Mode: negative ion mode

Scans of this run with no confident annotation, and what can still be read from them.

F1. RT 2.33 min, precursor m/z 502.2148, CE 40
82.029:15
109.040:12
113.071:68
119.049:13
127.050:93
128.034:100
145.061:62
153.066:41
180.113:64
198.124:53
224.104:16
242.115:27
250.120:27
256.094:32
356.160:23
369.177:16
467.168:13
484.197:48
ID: Small ions: 128.034 C5H6NO3-, 113.071 C5H9N2O-. Ranked ion formulas (unconfirmed): C20H32N5O10-, score 0.13.

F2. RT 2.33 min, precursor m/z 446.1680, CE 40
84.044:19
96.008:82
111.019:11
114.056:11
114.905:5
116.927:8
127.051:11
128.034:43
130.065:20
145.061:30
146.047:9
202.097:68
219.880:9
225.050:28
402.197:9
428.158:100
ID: Ion C20H24N5O7-, likely [M-H]- of C20H25N5O7; structure open. Class: Polypeptides. (p = 0.96).
Possible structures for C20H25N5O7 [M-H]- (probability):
- 47% NC(=O)CCC(NC(=O)C(CC(=O)O)NC(=O)C(N)Cc1c[nH]c2ccccc12)C(=O)O
- 53% something else
Peak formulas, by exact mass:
- 84.044 C4H6NO-
- 96.008 C4H2NO2-
- 111.019 C4H3N2O2-
- 114.056 C5H8NO2-
- 127.051 C5H7N2O2-
- 128.034 C5H6NO3-
- 130.065 C9H8N-
- 145.061 C5H9N2O3-
- 146.047 C6H4N5-
- 202.097 C11H12N3O-
- 225.050 C9H9N2O5-

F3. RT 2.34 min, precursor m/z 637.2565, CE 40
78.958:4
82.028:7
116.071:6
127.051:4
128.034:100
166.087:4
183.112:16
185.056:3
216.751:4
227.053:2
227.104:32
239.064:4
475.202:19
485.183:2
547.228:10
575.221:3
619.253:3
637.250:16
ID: Neutral losses: C6H10O5 to 475.202. Small ions: 128.034 C5H6NO3-, 116.071 C5H10NO2-.
